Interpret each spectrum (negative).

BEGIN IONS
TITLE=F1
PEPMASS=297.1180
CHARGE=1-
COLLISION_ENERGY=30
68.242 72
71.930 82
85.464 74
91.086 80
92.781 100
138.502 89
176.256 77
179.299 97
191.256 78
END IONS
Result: Tentative composition C11H21O9-. This scan alone may not settle the call. Much of the strong signal is not assigned to this ion. Observed at 5.7 min.

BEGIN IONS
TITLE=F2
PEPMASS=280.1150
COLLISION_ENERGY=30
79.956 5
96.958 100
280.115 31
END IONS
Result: Reads as inorganic or metal-containing ion. Observed at 5.8 min.

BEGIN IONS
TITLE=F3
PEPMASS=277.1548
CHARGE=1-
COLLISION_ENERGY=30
91.054 7 C7H7-
130.086 36 C6H12NO2-
141.102 22 C7H13N2O-
216.139 5 C14H18NO-
277.155 100 C15H21N2O3- (precursor)
END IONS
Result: [M-H]- of C15H22N2O3; a weak lead is H-Phe-Leu-OH, CC(C)CC(NC(=O)C(N)Cc1ccccc1)C(=O)O or something close to it. Likely class: Carboxylic acids and derivatives. Observed at 5.8 min.
Possible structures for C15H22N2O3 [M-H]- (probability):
H-Phe-Leu-OH, CC(C)CC(NC(=O)C(N)Cc1ccccc1)C(=O)O 18%
Phenylalanylisoleucine, CCC(C)C(NC(=O)C(N)Cc1ccccc1)C(=O)O 12%
other 70%

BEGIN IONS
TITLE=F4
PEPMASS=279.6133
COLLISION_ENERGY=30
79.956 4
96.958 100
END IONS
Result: Reads as multiply charged ion. This ion alone may not settle the call. Observed at 5.8 min.

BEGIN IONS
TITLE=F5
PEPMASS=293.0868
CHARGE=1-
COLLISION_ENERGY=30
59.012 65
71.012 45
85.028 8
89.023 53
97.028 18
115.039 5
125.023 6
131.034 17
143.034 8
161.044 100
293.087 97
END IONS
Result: Losses from the precursor: C5H8O4 to 161.044, C6H10O5 to 131.034. Candidate ion formulas, none certain: C11H17O9- 0.88. If right, neutral C11H18O9, [M-H]-. Assuming C11H17O9-: fragment formulas: 161.044 C6H9O5-, 143.034 C6H7O4-, 131.034 C5H7O4-, 125.023 C6H5O3-, 115.039 C5H7O3-, 97.028 C5H5O2-, 89.023 C3H5O3-, 85.028 C4H5O2-, 71.012 C3H3O2-, 59.012 C2H3O2-. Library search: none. Observed at 5.8 min.

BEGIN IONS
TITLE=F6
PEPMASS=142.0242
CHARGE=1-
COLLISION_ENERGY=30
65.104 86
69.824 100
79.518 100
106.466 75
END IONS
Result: Tentative composition C4H4N3O3-. This scan alone may not settle the call. Much of the strong signal is not assigned to this ion. Observed at 6.0 min.

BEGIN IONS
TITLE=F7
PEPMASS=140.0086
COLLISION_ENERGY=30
56.900 12
97.003 100 C3HN2O2-
END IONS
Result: C4H2N3O3-; most likely C4H3N3O3 as [M-H]-. No structure assigned. This scan alone may not settle the call. Observed at 6.0 min.

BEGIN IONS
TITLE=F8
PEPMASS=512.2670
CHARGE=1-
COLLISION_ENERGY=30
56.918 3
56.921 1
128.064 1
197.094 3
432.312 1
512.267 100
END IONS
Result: Tentative composition C26H42NO7S-. This scan alone may not settle the call. Observed at 6.0 min.

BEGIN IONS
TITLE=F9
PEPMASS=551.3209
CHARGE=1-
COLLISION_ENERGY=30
58.916 2
66.979 2
75.007 14 C2H3O3-
85.028 8 C4H5O2-
113.023 8 C5H5O3-
205.027 2
218.238 2
281.105 2
281.141 2
283.150 2
304.211 4
307.318 2
375.288 3 C24H39O3-
551.321 100 C30H47O9- (precursor)
END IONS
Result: [M-H]- of C30H48O9; a weak lead is lithocholoyl-3-O-(beta-glucuronate), CC(CCC(=O)O)C1CCC2C3CCC4CC(OC5OC(C(=O)O)C(O)C(O)C5O)CCC4(C)C3CCC12C or something close to it. Observed at 6.0 min.
Possible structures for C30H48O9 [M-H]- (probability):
lithocholoyl-3-O-(beta-glucuronate), CC(CCC(=O)O)C1CCC2C3CCC4CC(OC5OC(C(=O)O)C(O)C(O)C5O)CCC4(C)C3CCC12C 54%
lithocholoyl-24-O-(beta-glucuronate), CC(CCC(=O)OC1OC(C(=O)O)C(O)C(O)C1O)C1CCC2C3CCC4CC(O)CCC4(C)C3CCC12C 3%
other 43%

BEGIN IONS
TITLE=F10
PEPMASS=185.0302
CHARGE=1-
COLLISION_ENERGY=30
69.008 6 C2HN2O-
71.023 12 C2H3N2O-
97.003 100 C3HN2O2-
99.018 21 C3H3N2O2-
114.029 52 C3H4N3O2-
140.009 30 C4H2N3O3-
142.024 69 C4H4N3O3-
END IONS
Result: Tentative composition C5H5N4O4-. Observed at 6.0 min.

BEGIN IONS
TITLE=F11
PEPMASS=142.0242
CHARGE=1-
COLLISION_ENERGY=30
54.981 21
71.023 49 C2H3N2O-
97.003 100 C3HN2O2-
114.029 20 C3H4N3O2-
134.097 21
END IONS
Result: Tentative composition C4H4N3O3-. This scan alone may not settle the call. Observed at 6.0 min.

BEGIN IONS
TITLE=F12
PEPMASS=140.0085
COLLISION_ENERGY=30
53.903 7
86.015 7
87.086 7
97.003 100 C3HN2O2-
END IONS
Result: C4H2N3O3-; most likely C4H3N3O3 as [M-H]-. No structure assigned. This scan alone may not settle the call. Observed at 6.0 min.

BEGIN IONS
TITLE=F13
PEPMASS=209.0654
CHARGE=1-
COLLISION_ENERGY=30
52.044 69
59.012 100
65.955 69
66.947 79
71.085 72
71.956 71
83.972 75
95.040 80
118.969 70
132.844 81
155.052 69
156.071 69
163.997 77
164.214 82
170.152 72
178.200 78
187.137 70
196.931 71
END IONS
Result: Tentative composition C7H13O7-. Much of the strong signal is not assigned to this ion. Observed at 6.0 min.

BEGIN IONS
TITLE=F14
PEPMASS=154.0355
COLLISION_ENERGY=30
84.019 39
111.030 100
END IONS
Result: C4H4N5O2-; most likely C4H5N5O2 as [M-H]-. No structure assigned. This scan alone may not settle the call. Observed at 6.1 min.

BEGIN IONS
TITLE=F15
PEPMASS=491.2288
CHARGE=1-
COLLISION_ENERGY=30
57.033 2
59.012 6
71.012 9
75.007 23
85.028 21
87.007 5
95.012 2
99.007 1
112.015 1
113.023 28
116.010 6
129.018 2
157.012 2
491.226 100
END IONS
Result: Fragments with one fitting formula: 113.023 C5H5O3-, 95.012 C5H3O2-, 87.007 C3H3O3-, 75.007 C2H3O3-, 71.012 C3H3O2-, 59.012 C2H3O2-, 57.033 C3H5O-. Candidate ion formulas, none certain: C26H35O9- 0.35; C19H39O14- 0.30. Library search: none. Observed at 6.1 min.

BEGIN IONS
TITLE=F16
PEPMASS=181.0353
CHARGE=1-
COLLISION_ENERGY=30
83.023 4 C3H3N2O-
122.022 2
138.029 37 C5H4N3O2-
181.035 100 C6H5N4O3- (precursor)
END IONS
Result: [M-H]- of C6H6N4O3; best candidate, uncertain: 1-methyluric acid, Cn1c(=O)[nH]c2[nH]c(=O)[nH]c2c1=O. Likely class: Imidazopyrimidines. Observed at 6.1 min.
Possible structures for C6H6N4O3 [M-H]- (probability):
1-methyluric acid, Cn1c(=O)[nH]c2[nH]c(=O)[nH]c2c1=O 59%
9-Methyluric acid, Cn1c(=O)[nH]c2c(=O)[nH]c(=O)[nH]c21 3%
other 38%

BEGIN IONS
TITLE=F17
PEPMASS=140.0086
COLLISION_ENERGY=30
68.958 10
94.876 11
97.003 100 C3HN2O2-
END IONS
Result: C4H2N3O3-; most likely C4H3N3O3 as [M-H]-. No structure assigned. This scan alone may not settle the call. Observed at 6.1 min.

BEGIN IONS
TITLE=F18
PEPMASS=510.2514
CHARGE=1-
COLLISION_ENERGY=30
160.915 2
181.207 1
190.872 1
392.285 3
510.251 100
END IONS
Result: Ion formula C26H40NO7S-; adduct and structure open. This ion alone may not settle the call. Observed at 6.1 min.

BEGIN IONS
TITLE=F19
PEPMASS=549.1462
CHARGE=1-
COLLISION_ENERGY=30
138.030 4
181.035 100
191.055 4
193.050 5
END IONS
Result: Candidate ion formulas, none certain: C21H30N2O13P- 0.22. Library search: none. Observed at 6.1 min.

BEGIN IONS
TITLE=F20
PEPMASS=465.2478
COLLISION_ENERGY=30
71.012 2 C3H3O2-
74.023 44
75.007 27 C2H3O3-
85.028 20 C4H5O2-
95.013 2 C5H3O2-
113.023 15 C5H5O3-
116.033 2
465.245 100 C25H37O8- (precursor)
END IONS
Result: Ion formula C25H37O8-; adduct and structure open. Likely class: Steroids and steroid derivatives. The spectrum may be mixed. Observed at 6.1 min.

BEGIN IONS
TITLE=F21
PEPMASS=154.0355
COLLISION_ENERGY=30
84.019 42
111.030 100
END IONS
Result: C4H4N5O2-; most likely C4H5N5O2 as [M-H]-. No structure assigned. This scan alone may not settle the call. Observed at 6.1 min.

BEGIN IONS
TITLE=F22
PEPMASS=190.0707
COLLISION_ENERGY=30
59.012 2 C2H3O2-
85.028 25 C4H5O2-
86.023 3 C3H4NO2-
87.007 7 C3H3O3-
92.859 1
101.022 2 C4H5O3-
109.028 2 C6H5O2-
127.038 8 C6H7O3-
136.039 2 C7H6NO2-
150.980 1
152.034 3
154.049 6 C7H8NO3-
172.060 9 C7H10NO4-
190.071 100 C7H12NO5- (precursor)
END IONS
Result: C7H12NO5-; most likely C7H13NO5 as [M-H]-. No structure assigned. Observed at 6.1 min.

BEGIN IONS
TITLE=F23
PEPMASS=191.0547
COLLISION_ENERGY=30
59.012 2 C2H3O2- acetate or sugar cross-ring ion
85.028 9 C4H5O2-
86.031 1
87.007 3 C3H3O3-
93.033 1 C6H5O-
102.947 8
111.007 6 C5H3O3-
127.039 1 C6H7O3-
137.042 1
140.011 1 C6H4O4-•
146.937 2
191.055 100 C7H11O6- (precursor)
END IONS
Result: Likely Quinic acid, O=C(O)C1(O)CC(O)C(O)C(O)C1 (C7H12O6, [M-H]-). Likely class: Organooxygen compounds. Observed at 6.1 min.
Possible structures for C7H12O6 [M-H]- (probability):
Quinic acid, O=C(O)C1(O)CC(O)C(O)C(O)C1 87%
other 13%

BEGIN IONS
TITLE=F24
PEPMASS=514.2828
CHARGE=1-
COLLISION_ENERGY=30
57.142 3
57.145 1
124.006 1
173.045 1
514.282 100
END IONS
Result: Tentative composition C26H44NO7S-. This scan alone may not settle the call. Observed at 6.1 min.

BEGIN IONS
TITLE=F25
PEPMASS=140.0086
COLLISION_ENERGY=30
66.182 11
66.622 12
81.319 13
84.909 13
97.003 100 C3HN2O2-
END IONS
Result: C4H2N3O3-; most likely C4H3N3O3 as [M-H]-. No structure assigned. This scan alone may not settle the call. Observed at 6.2 min.

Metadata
Sample origin: Homo sapiens
Acquired on: Thermo Q Exactive Plus Orbitrap
Sample metadata: time: time point 16; material: jejunum lumen supernatant; method: HILIC, negative mode; factor: Time point 16
Data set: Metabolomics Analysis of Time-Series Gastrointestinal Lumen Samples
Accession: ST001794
